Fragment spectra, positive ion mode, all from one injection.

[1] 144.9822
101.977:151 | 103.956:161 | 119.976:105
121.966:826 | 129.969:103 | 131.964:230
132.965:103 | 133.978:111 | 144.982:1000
Likely inorganic or metal-containing ion. RT = 9.5 min

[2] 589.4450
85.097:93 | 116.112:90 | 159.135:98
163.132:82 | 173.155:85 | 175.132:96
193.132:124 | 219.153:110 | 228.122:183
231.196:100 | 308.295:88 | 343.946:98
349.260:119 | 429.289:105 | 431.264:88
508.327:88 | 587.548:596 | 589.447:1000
Low-mass fragments fit 173.155 C10H21O2+, 163.132 C8H19O3+. No confident formula. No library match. RT = 8.8 min

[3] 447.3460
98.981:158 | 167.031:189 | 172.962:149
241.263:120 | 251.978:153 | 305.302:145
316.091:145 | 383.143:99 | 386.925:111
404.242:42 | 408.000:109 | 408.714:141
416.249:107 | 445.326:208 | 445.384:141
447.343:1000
Ion formula probably C28H47O4+. This scan alone may not settle the call. Much of the strong signal is not assigned to this ion. RT = 9.2 min

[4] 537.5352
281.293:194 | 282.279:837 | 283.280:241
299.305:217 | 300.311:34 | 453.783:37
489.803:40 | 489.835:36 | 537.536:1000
Tentatively N-[2-(hexadecanoylamino)ethyl]hexadecanamide, CCCCCCCCCCCCCCCC(=O)NCCNC(=O)CCCCCCCCCCCCCCC or a related isomer (C34H68N2O2, [M+H]+). Class: Fatty Acyls. This scan alone may not settle the call. RT = 8.8 min.
Assigned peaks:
  281.293 = C18H37N2+
  282.279 = C18H36NO+
  299.305 = C18H39N2O+
  537.536 = C34H69N2O2+ (precursor)
Structure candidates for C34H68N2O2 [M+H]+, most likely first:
  N-[2-(hexadecanoylamino)ethyl]hexadecanamide, CCCCCCCCCCCCCCCC(=O)NCCNC(=O)CCCCCCCCCCCCCCC, p=0.63
  none of these, p=0.37

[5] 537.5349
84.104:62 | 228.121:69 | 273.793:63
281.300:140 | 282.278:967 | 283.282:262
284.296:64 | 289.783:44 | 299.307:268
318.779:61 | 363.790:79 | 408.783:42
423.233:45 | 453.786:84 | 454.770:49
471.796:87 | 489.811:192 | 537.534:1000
Ion formula probably C34H69N2O2+. RT = 8.8 min.
Assigned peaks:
  282.278 = C18H36NO+
  284.296 = C18H38NO+
  299.307 = C18H39N2O+
  537.534 = C34H69N2O2+ (precursor)
Structure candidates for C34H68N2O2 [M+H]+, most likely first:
  N-[2-(hexadecanoylamino)ethyl]hexadecanamide, CCCCCCCCCCCCCCCC(=O)NCCNC(=O)CCCCCCCCCCCCCCC, p=0.38
  2-hexyl-N-[2-(2-hexyldecanoylamino)ethyl]decanamide, CCCCCCCCC(CCCCCC)C(=O)NCCNC(=O)C(CCCCCC)CCCCCCCC, p=0.03
  none of these, p=0.59

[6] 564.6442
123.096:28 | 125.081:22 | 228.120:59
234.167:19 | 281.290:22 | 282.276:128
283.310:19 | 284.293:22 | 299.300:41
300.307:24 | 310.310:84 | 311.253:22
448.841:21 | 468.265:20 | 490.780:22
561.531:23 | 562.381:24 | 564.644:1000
Ion formula probably C39H82N+. This scan alone may not settle the call. RT = 8.8 min

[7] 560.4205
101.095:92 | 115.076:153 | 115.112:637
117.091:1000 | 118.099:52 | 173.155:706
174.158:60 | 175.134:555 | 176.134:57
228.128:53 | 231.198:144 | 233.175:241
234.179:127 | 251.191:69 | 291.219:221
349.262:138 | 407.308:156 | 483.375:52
Low-mass fragments fit 173.155 C10H21O2+, 118.099 C4H12N3O+. No confident formula. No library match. RT = 8.7 min

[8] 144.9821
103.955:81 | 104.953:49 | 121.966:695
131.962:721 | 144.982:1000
Probably not a sample metabolite as such: iron adduct ion, FeC3H7NO2+. RT = 9.0 min

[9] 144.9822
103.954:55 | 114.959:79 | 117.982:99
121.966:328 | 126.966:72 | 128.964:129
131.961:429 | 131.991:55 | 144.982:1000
Ion formula probably C5H2N2NaS+. This scan alone may not settle the call. RT = 9.6 min

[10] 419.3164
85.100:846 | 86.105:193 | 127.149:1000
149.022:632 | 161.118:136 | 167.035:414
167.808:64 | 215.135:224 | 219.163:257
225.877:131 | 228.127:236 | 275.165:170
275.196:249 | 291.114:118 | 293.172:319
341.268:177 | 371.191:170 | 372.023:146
Tentatively Diisononyl phthalate, CC(C)CCCCCCOC(=O)c1ccccc1C(=O)OCCCCCCC(C)C or a related isomer (C26H42O4, [M+H]+). Class: Benzene and substituted derivatives. RT = 8.8 min.
Assigned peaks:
  85.100 = C6H13+
  127.149 = C9H19+
  149.022 = C8H5O3+
  161.118 = C8H17O3+
  167.035 = C8H7O4+
  275.165 = C17H23O3+
  293.172 = C17H25O4+
  341.268 = C20H37O4+ loss of C6H6
Structure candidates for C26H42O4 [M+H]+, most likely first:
  Diisononyl phthalate, CC(C)CCCCCCOC(=O)c1ccccc1C(=O)OCCCCCCC(C)C, p=0.40
  Bis(3,5,5-trimethylhexyl) phthalate, CC(CCOC(=O)c1ccccc1C(=O)OCCC(C)CC(C)(C)C)CC(C)(C)C, p=0.06
  Di(2,6-dimethyl-4-heptyl) phthalate, CC(C)CC(CC(C)C)OC(=O)c1ccccc1C(=O)OC(CC(C)C)CC(C)C, p=0.03
  bis(4,6-dimethylheptyl) benzene-1,2-dicarboxylate, CC(C)CC(C)CCCOC(=O)c1ccccc1C(=O)OCCCC(C)CC(C)C, p=0.03
  none of these, p=0.48

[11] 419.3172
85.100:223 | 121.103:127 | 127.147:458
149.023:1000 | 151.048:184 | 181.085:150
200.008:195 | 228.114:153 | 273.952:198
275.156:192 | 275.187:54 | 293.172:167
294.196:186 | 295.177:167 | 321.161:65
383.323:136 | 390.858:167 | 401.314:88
Ion C26H43O4+, likely [M+H]+ of C26H42O4; structure open. Class: Benzene and substituted derivatives. RT = 8.8 min.
Assigned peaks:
  85.100 = C6H13+
  127.147 = C9H19+
  149.023 = C8H5O3+
  181.085 = C10H13O3+
  293.172 = C17H25O4+
Structure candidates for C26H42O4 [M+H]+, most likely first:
  Diisononyl phthalate, CC(C)CCCCCCOC(=O)c1ccccc1C(=O)OCCCCCCC(C)C, p=0.04
  Di(2,6-dimethyl-4-heptyl) phthalate, CC(C)CC(CC(C)C)OC(=O)c1ccccc1C(=O)OC(CC(C)C)CC(C)C, p=0.03
  Octyl decyl phthalate, CCCCCCCCCCOC(=O)c1ccccc1C(=O)OCCCCCCCC, p=0.03
  none of these, p=0.90

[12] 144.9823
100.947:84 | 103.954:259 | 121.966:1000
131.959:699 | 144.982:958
Likely inorganic or metal-containing ion. RT = 9.6 min

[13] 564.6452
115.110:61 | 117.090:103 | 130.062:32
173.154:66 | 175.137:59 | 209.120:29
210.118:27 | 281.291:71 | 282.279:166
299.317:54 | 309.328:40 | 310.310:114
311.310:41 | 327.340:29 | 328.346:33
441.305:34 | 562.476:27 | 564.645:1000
Ion formula probably C39H82N+. This scan alone may not settle the call. RT = 8.7 min

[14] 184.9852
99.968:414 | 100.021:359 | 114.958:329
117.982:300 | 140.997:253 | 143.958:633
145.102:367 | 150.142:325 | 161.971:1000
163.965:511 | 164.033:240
Likely inorganic or metal-containing ion. This scan alone may not settle the call. RT = 9.3 min

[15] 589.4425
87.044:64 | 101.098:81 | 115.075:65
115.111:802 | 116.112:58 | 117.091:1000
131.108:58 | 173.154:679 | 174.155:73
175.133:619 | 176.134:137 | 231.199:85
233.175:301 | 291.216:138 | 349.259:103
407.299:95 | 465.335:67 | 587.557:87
Low-mass fragments fit 87.044 C4H7O2+. Tentative formulas, best first: C31H61N2O8+ 0.23. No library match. RT = 8.9 min

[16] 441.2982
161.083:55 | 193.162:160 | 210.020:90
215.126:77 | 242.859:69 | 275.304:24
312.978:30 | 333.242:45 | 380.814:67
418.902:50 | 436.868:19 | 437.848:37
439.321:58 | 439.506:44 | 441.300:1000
Composition C26H42NaO4+; not identified further. Another ion of the same compound would help confirm this. RT = 8.8 min

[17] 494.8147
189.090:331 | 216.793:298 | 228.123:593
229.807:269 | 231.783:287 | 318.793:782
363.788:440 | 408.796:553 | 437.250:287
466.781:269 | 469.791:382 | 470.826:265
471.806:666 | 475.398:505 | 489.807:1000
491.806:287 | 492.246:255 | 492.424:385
Neutral losses: C2H4 to 466.781. No confident formula. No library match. RT = 9.2 min

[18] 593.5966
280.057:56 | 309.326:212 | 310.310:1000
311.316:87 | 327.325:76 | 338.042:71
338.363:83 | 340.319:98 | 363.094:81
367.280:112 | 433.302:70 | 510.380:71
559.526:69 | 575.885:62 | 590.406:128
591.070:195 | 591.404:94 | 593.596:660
Ion formula probably C38H77N2O2+. RT = 9.5 min.
Assigned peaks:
  309.326 = C20H41N2+
  310.310 = C20H40NO+
  327.325 = C21H43O2+
  340.319 = C21H42NO2+
  593.596 = C38H77N2O2+ (precursor)
Structure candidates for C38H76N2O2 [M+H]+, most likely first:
  CCCCCCCCCCCCCCCCCC(=O)NCCNC(=O)CCCCCCCCCCCCCCCCC, p=0.38
  CC(C)CCCCCCCCCCCCCCC(=O)NCCNC(=O)CCCCCCCCCCCCCCC(C)C, p=0.08
  none of these, p=0.54

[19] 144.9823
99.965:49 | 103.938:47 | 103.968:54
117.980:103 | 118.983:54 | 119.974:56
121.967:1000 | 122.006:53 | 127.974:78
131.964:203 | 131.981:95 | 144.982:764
Ion formula probably C5H2N2NaS+. This scan alone may not settle the call. Much of the strong signal is not assigned to this ion. RT = 9.6 min

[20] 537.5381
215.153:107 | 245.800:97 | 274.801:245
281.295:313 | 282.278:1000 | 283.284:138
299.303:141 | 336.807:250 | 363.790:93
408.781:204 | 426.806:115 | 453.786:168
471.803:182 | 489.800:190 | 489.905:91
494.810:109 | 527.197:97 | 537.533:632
Ion formula probably C34H69N2O2+. This scan alone may not settle the call. RT = 9.0 min

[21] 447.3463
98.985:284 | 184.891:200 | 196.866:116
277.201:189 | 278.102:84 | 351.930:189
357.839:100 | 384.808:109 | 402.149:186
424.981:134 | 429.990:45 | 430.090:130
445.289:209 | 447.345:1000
Ion formula probably C28H47O4+. This scan alone may not settle the call. Much of the strong signal is not assigned to this ion. RT = 9.2 min

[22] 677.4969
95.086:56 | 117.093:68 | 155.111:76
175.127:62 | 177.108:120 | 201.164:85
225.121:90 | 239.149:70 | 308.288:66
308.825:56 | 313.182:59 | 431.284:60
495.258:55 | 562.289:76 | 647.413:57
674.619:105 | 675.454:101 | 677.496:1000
Low-mass fragments fit 117.093 C6H13O2+, 95.086 C7H11+. No confident formula. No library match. RT = 8.8 min

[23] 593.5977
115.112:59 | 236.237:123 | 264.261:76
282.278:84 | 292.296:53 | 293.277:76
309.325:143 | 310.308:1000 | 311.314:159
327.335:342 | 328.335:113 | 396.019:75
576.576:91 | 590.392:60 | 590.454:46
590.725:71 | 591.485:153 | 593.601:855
Ion formula probably C38H77N2O2+. Class: Fatty Acyls. RT = 9.4 min.
Assigned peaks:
  115.112 = C7H15O+
  236.237 = C16H30N+
  282.278 = C18H36NO+
  309.325 = C20H41N2+
  310.308 = C20H40NO+
  327.335 = C20H43N2O+
  576.576 = C38H74NO2+ loss of NH3
  593.601 = C38H77N2O2+ (precursor)
Structure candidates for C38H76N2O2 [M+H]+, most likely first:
  CCCCCCCCCCCCCCCCCC(=O)NCCNC(=O)CCCCCCCCCCCCCCCCC, p=0.44
  CC(C)CCCCCCCCCCCCCCC(=O)NCCNC(=O)CCCCCCCCCCCCCCC(C)C, p=0.06
  none of these, p=0.50

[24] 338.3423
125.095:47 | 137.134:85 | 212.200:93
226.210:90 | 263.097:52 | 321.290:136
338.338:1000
Ion formula probably C22H44NO+. This scan alone may not settle the call. RT = 9.0 min

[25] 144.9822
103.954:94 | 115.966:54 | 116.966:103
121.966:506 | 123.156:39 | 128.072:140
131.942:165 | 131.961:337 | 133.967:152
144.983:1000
Ion formula probably C5H2N2NaS+. This scan alone may not settle the call. Much of the strong signal is not assigned to this ion. RT = 9.6 min

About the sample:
Species: Homo sapiens
Acquired on: maXis
Preparation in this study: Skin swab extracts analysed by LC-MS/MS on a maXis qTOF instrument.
Material: skin swab extract
Project: skin swabs
